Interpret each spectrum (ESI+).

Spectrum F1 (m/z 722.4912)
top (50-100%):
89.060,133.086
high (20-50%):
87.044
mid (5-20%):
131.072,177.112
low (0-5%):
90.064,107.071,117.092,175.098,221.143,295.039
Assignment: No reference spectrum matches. No formula scored well. By mass alone: 89.060 C4H9O2+, 87.044 C4H7O2+. Often a marker: 89.060 (polyethylene glycol unit); isomers are possible. Eluted at 203 s.

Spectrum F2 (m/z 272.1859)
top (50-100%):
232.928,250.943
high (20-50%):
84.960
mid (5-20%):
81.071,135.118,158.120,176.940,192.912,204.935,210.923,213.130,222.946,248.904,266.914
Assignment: Likely inorganic or metal-containing ion. Eluted at 202 s.

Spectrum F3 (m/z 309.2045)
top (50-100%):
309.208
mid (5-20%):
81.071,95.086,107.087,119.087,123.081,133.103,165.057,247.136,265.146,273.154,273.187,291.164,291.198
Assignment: Ion formula probably C18H29O4+. A better scan would help confirm this. Eluted at 202 s.

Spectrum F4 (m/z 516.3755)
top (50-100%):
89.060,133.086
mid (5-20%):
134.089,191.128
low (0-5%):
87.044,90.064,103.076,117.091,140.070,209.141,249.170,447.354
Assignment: Ion formula probably C24H54NO10+. Likely class: Organooxygen compounds. Eluted at 203 s.
Peak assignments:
- 191.128 C9H19O4+
- 133.086 C6H13O3+
- 89.060 C4H9O2+
- 87.044 C4H7O2+
Chance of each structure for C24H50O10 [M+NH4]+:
- CC(CO)OCC(C)OCC(C)OCC(C)OCC(C)OCC(C)OCCOCCOCCO (in silico), p=15%
- not listed, p=85%

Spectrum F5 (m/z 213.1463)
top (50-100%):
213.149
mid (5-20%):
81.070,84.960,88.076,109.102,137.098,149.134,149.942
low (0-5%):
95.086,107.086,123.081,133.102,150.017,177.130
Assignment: Ion formula probably C12H21O3+. Eluted at 206 s.

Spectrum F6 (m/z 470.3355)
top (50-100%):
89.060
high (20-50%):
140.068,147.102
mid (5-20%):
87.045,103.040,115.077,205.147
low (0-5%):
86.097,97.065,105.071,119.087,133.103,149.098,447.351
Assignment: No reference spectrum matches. No formula scored well. By mass alone: 147.102 C7H15O3+, 89.060 C4H9O2+, 87.045 C4H7O2+. Often a marker: 89.060 (polyethylene glycol unit); isomers are possible. Eluted at 205 s.

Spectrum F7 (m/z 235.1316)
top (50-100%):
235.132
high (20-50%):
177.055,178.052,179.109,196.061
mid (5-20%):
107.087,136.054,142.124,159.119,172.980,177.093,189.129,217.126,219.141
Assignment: Composition C14H19O3+; not identified further. A better scan would help confirm this. Eluted at 202 s.

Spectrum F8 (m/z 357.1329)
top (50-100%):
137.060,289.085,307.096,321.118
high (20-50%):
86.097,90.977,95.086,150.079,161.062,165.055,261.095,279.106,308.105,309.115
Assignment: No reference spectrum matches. No formula scored well. By mass alone: 95.086 C7H11+, 86.097 C5H12N+. Often a marker: 86.097 (leucine or isoleucine immonium); isomers are possible. Eluted at 204 s.

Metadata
Source: Zea mays
Mass spectrometer: Q-Exactive
Preparation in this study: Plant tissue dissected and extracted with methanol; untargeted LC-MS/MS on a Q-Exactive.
Extract: methanol
Material: corn plant tissue
Treatment: untreated control
Data set: Corn-Bacillus Interaction V
